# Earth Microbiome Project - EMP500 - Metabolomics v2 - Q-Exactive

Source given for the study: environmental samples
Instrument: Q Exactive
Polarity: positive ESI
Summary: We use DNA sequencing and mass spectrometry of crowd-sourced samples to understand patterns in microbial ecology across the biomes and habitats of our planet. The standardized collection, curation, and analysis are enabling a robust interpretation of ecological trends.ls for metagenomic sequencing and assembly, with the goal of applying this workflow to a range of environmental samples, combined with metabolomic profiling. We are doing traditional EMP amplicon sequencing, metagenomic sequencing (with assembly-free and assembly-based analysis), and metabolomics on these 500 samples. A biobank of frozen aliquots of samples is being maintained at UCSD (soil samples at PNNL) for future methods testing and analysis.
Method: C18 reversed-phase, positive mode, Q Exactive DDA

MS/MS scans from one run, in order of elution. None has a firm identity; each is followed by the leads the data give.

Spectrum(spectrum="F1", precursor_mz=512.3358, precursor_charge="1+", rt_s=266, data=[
    (81.0700, 5, "C6H9+"),
    (93.0697, 7, "C7H9+"),
    (95.0853, 9, "C7H11+"),
    (107.0853, 7, "C8H11+"),
    (109.1010, 6, "C8H13+"),
    (119.0854, 5, "C9H11+"),
    (121.1008, 9),
    (123.1164, 6),
    (126.0215, 5),
    (135.1164, 10),
    (145.1010, 5, "C11H13+"),
    (147.1169, 6, "C11H15+"),
    (149.1323, 9, "C11H17+"),
    (152.0706, 39, "C8H10NO2+"),
    (166.0861, 68, "C9H12NO2+"),
    (175.1479, 6, "C13H19+"),
    (177.1635, 6, "C13H21+"),
    (178.0862, 18, "C10H12NO2+"),
    (180.1015, 29, "C10H14NO2+"),
    (184.0732, 5, "C10H11NNaO+"),
    (192.1017, 22, "C11H14NO2+"),
    (204.1017, 5, "C12H14NO2+"),
    (216.1023, 16, "C13H14NO2+"),
    (218.1176, 11, "C13H16NO2+"),
    (220.1329, 7, "C13H18NO2+"),
    (230.1182, 5, "C14H16NO2+"),
    (232.1331, 9, "C14H18NO2+"),
    (270.1487, 5, "C17H20NO2+"),
    (284.1636, 11, "C18H22NO2+"),
    (285.1796, 7),
    (286.1794, 8, "C18H24NO2+"),
    (298.1807, 12, "C19H24NO2+"),
    (408.2930, 5),
    (434.3051, 10, "C29H40NO2+ (loss of H7NaO3)"),
    (452.3156, 70, "C29H42NO3+ (loss of H5NaO2)"),
    (512.3364, 100, "C29H47NNaO5+ (precursor)")
])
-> Tentative composition C29H47NNaO5+. Another ion of the same compound would help confirm this.

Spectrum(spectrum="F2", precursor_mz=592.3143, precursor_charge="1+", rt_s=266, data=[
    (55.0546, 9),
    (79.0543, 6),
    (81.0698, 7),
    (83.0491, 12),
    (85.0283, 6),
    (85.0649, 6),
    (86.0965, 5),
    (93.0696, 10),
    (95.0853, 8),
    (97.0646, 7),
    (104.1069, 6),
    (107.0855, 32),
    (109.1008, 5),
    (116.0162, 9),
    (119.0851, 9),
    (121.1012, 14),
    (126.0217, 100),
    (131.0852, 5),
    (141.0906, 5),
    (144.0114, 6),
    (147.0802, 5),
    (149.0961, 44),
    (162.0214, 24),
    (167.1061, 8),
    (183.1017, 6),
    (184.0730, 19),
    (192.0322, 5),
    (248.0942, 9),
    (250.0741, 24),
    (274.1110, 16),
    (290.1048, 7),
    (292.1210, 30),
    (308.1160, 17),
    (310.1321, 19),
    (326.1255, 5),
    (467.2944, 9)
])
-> Fragments with one fitting formula: 149.0961 C10H13O+, 141.0906 C8H13O2+, 119.0851 C9H11+, 109.1008 C8H13+, 107.0855 C8H11+, 104.1069 C5H14NO+, 97.0646 C6H9O+, 95.0853 C7H11+, 93.0696 C7H9+, 86.0965 C5H12N+, 85.0649 C5H9O+, 85.0283 C4H5O2+, 83.0491 C5H7O+, 81.0698 C6H9+, 79.0543 C6H7+, 55.0546 C4H7+. Formula candidates: C28H50NO10S+ (97% of fragment height). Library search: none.

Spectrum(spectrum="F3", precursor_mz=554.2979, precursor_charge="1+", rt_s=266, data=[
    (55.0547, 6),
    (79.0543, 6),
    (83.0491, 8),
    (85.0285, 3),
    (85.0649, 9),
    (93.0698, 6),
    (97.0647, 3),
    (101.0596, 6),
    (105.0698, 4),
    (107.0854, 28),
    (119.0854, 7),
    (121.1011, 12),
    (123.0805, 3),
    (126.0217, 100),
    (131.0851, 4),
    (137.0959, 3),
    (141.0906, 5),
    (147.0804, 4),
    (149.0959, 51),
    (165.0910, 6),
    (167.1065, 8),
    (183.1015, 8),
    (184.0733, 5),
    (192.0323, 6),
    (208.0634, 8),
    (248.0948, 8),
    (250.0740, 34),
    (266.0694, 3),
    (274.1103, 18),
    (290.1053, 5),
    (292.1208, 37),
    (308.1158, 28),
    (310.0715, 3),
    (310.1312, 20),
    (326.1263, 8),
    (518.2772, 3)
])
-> Fragments with one fitting formula: 149.0959 C10H13O+, 119.0854 C9H11+, 107.0854 C8H11+, 101.0596 C5H9O2+, 93.0698 C7H9+, 85.0649 C5H9O+, 83.0491 C5H7O+, 79.0543 C6H7+, 55.0547 C4H7+. Formula: undetermined. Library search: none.

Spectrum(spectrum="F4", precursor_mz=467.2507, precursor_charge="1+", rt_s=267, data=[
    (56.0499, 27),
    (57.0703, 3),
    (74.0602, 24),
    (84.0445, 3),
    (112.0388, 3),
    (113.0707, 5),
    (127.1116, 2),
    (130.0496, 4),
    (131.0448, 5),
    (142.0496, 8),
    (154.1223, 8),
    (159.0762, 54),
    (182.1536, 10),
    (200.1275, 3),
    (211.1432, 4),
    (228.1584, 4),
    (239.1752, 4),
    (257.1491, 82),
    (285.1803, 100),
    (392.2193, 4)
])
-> Fragments with one fitting formula: 159.0762 C6H11N2O3+, 154.1223 C9H16NO+, 142.0496 C6H8NO3+, 113.0707 C5H9N2O+, 74.0602 C3H8NO+, 56.0499 C3H6N+. Formula: undetermined. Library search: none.

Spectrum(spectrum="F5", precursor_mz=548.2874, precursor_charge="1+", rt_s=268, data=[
    (55.0547, 6, "C4H7+"),
    (67.0544, 3),
    (69.0337, 7, "C4H5O+"),
    (79.0543, 5, "C6H7+"),
    (81.0334, 5, "C5H5O+"),
    (81.0698, 3),
    (83.0491, 11, "C5H7O+"),
    (85.0284, 10, "C4H5O2+"),
    (91.0541, 6, "C7H7+"),
    (93.0697, 5, "C7H9+"),
    (95.0854, 4, "C7H11+"),
    (97.0647, 3),
    (99.0439, 5, "C5H7O2+"),
    (99.0803, 4),
    (105.0697, 11, "C8H9+"),
    (108.0111, 3),
    (119.0854, 24, "C9H11+"),
    (121.0645, 9, "C8H9O+"),
    (121.1010, 4),
    (123.0439, 5, "C7H7O2+"),
    (123.0801, 5, "C8H11O+"),
    (126.0217, 100, "C2H8NO3S+"),
    (137.0959, 10, "C9H13O+"),
    (147.0802, 20, "C10H11O+"),
    (165.0908, 28, "C10H13O2+"),
    (183.1013, 9, "C10H15O3+"),
    (192.0322, 12, "C6H10NO4S+"),
    (208.0274, 3),
    (208.0634, 7, "C7H14NO4S+"),
    (248.0585, 7, "C9H14NO5S+"),
    (259.1900, 3),
    (266.0686, 3),
    (272.0946, 16, "C12H18NO4S+"),
    (290.1053, 38, "C12H20NO5S+"),
    (308.1158, 21, "C12H22NO6S+"),
    (530.2787, 3)
])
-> Tentative composition C26H46NO9S+. Another ion of the same compound would help confirm this.

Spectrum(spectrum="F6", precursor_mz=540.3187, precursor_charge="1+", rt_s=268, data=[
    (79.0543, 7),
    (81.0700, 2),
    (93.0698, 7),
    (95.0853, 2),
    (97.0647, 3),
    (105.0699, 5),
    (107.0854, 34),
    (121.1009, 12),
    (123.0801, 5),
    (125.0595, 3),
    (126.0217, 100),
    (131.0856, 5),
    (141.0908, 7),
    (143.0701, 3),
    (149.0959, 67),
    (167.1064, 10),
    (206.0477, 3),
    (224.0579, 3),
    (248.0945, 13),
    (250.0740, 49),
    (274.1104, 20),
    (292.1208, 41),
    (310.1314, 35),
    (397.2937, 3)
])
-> Formula candidates: C25H50NO9S+ (100% of fragment height). The first would be C25H49NO9S as [M+H]+. Under C25H50NO9S+: peaks explained: 310.1314 C12H24NO6S+, 292.1208 C12H22NO5S+, 274.1104 C12H20NO4S+, 250.0740 C9H16NO5S+, 248.0945 C10H18NO4S+, 167.1064 C10H15O2+, 149.0959 C10H13O+, 141.0908 C8H13O2+, 131.0856 C10H11+, 126.0217 C2H8NO3S+, 123.0801 C8H11O+, 107.0854 C8H11+, 105.0699 C8H9+, 93.0698 C7H9+, 79.0543 C6H7+. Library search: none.

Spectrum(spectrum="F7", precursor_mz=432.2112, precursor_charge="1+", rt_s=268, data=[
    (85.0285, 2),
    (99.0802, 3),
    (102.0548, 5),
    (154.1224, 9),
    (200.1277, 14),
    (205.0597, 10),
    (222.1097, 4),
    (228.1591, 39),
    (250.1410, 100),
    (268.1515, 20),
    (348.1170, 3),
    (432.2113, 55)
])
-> Fragments with one fitting formula: 154.1224 C9H16NO+, 102.0548 C4H8NO2+. Formula: undetermined. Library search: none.

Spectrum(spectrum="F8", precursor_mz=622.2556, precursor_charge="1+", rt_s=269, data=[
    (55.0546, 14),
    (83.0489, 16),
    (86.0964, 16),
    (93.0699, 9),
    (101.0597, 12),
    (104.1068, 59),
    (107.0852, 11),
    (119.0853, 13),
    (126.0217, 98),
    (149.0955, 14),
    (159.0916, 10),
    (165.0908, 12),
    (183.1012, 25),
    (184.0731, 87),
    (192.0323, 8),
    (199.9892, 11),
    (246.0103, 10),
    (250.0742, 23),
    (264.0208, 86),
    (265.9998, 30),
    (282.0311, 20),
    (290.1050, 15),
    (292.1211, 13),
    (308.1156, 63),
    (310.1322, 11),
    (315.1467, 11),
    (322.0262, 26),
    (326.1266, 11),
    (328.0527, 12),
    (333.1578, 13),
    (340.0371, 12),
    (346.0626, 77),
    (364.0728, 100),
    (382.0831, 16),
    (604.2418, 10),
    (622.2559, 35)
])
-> Fragments with one fitting formula: 159.0916 C10H11N2+, 119.0853 C9H11+, 107.0852 C8H11+, 104.1068 C5H14NO+, 101.0597 C5H9O2+, 93.0699 C7H9+, 86.0964 C5H12N+, 83.0489 C5H7O+, 55.0546 C4H7+. Formula: undetermined. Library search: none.

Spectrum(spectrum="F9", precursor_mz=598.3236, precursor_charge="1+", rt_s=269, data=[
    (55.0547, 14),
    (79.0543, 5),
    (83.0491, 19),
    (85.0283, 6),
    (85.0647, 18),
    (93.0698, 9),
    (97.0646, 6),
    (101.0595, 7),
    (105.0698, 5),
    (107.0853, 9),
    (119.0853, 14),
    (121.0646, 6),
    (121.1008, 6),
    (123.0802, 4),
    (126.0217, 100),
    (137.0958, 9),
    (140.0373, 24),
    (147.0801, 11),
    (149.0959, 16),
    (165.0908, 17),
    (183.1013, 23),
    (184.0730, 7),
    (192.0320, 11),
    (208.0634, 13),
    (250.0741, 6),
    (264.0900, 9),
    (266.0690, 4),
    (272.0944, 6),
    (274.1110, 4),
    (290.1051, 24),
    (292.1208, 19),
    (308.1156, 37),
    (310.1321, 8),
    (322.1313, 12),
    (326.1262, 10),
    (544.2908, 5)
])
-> Fragments with one fitting formula: 149.0959 C10H13O+, 137.0958 C9H13O+, 121.0646 C8H9O+, 119.0853 C9H11+, 107.0853 C8H11+, 101.0595 C5H9O2+, 97.0646 C6H9O+, 93.0698 C7H9+, 85.0647 C5H9O+, 85.0283 C4H5O2+, 83.0491 C5H7O+, 79.0543 C6H7+, 55.0547 C4H7+. Formula candidates: C27H52NO11S+ (100% of fragment height). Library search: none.

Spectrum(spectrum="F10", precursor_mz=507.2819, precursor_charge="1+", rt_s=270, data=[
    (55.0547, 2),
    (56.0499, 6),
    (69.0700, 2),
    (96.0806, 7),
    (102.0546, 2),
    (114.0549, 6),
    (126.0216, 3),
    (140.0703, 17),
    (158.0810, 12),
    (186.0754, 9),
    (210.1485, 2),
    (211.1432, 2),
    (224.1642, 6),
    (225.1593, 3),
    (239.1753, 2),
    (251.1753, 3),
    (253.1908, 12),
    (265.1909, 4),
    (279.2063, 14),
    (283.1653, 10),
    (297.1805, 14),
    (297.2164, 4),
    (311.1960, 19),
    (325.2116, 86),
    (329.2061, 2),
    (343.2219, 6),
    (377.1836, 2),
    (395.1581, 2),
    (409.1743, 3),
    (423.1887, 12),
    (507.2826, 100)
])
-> Fragments with one fitting formula: 158.0810 C7H12NO3+, 140.0703 C7H10NO2+, 114.0549 C5H8NO2+, 96.0806 C6H10N+, 56.0499 C3H6N+. Formula candidates: C28H40N2NaO5+ (100% of fragment height). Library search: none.

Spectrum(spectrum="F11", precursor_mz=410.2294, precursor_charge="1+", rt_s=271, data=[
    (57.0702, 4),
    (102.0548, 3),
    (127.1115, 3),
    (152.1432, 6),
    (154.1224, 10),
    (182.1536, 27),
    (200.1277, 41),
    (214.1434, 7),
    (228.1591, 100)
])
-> Formula candidates: C18H37NO7P+ (100% of fragment height); C20H32N3O6+ (100% of fragment height). The first would be C18H36NO7P as [M+H]+. Under C18H37NO7P+: main product ions: 228.1591 C12H22NO3+, 214.1434 C11H20NO3+, 200.1277 C10H18NO3+, 182.1536 C11H20NO+, 154.1224 C9H16NO+, 152.1432 C10H18N+. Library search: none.

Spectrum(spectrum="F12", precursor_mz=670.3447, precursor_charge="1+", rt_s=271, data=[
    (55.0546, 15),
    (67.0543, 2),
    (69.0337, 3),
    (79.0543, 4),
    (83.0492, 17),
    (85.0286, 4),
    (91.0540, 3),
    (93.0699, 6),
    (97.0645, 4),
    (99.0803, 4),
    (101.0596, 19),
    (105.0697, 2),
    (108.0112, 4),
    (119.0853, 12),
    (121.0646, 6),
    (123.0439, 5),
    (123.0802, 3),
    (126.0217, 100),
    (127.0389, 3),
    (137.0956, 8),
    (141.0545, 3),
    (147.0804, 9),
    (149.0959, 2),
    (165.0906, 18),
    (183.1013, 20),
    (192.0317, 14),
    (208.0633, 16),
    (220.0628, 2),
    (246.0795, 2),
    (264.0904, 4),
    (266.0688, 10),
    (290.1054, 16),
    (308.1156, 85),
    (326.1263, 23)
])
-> Fragments with one fitting formula: 137.0956 C9H13O+, 123.0439 C7H7O2+, 121.0646 C8H9O+, 119.0853 C9H11+, 101.0596 C5H9O2+, 93.0699 C7H9+, 83.0492 C5H7O+, 55.0546 C4H7+. Formula: undetermined. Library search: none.

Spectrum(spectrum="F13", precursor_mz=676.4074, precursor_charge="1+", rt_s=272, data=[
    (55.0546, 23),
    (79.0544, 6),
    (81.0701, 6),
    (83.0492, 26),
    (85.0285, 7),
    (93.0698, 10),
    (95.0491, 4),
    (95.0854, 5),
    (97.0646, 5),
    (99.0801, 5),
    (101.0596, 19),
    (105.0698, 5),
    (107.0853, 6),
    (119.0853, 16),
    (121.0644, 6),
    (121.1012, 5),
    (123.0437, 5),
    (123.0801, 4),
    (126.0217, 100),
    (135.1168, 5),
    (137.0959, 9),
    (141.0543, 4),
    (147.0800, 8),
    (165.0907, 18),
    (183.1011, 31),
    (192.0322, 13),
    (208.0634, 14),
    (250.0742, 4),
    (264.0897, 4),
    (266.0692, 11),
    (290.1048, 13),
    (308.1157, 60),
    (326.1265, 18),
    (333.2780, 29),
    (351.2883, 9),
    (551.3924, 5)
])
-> Fragments with one fitting formula: 137.0959 C9H13O+, 123.0437 C7H7O2+, 121.0644 C8H9O+, 119.0853 C9H11+, 107.0853 C8H11+, 105.0698 C8H9+, 101.0596 C5H9O2+, 95.0854 C7H11+, 93.0698 C7H9+, 85.0285 C4H5O2+, 83.0492 C5H7O+, 81.0701 C6H9+, 79.0544 C6H7+, 55.0546 C4H7+. Formula: undetermined. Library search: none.

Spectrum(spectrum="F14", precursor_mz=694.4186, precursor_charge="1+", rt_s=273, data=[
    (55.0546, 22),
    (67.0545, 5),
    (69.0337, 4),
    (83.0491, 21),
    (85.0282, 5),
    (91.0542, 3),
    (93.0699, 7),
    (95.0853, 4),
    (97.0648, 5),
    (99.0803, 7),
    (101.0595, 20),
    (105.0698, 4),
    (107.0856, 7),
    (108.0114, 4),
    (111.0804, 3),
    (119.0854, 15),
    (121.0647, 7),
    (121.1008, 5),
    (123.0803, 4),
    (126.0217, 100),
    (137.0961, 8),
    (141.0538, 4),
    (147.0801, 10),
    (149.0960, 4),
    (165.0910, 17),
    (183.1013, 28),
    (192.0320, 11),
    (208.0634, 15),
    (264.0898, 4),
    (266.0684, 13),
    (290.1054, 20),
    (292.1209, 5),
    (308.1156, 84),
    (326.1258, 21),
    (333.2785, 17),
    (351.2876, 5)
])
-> Fragments with one fitting formula: 137.0961 C9H13O+, 121.0647 C8H9O+, 119.0854 C9H11+, 107.0856 C8H11+, 101.0595 C5H9O2+, 99.0803 C6H11O+, 97.0648 C6H9O+, 93.0699 C7H9+, 83.0491 C5H7O+, 55.0546 C4H7+. Formula: undetermined. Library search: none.

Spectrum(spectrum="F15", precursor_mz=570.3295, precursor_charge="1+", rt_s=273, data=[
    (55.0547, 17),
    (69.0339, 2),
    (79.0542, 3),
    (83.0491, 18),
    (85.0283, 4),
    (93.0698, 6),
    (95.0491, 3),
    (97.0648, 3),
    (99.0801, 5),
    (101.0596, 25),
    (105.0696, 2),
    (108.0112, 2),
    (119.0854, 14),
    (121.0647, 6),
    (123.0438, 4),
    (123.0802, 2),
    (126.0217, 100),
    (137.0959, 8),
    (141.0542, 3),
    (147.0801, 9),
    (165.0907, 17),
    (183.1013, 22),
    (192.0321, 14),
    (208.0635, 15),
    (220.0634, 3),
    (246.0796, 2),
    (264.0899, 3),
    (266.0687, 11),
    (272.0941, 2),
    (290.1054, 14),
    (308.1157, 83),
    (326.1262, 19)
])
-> Fragments with one fitting formula: 137.0959 C9H13O+, 121.0647 C8H9O+, 119.0854 C9H11+, 101.0596 C5H9O2+, 93.0698 C7H9+, 83.0491 C5H7O+, 55.0547 C4H7+. Formula candidates: C26H52NO10S+ (100% of fragment height). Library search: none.

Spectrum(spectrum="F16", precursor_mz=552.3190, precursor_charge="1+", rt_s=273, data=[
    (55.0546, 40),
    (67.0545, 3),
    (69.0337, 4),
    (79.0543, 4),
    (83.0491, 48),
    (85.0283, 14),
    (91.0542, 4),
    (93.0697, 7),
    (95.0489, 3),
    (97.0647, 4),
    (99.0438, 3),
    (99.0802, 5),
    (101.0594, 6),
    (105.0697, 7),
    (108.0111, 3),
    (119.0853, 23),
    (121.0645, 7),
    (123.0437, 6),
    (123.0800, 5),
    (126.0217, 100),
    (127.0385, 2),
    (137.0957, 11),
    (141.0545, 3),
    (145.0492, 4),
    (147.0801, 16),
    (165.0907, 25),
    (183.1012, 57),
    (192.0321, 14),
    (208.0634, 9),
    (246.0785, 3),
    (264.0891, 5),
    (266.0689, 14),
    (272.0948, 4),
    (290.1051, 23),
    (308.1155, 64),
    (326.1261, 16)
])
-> Fragments with one fitting formula: 137.0957 C9H13O+, 123.0800 C8H11O+, 123.0437 C7H7O2+, 121.0645 C8H9O+, 119.0853 C9H11+, 105.0697 C8H9+, 101.0594 C5H9O2+, 93.0697 C7H9+, 85.0283 C4H5O2+, 83.0491 C5H7O+, 55.0546 C4H7+. Formula candidates: C26H50NO9S+ (100% of fragment height). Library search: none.
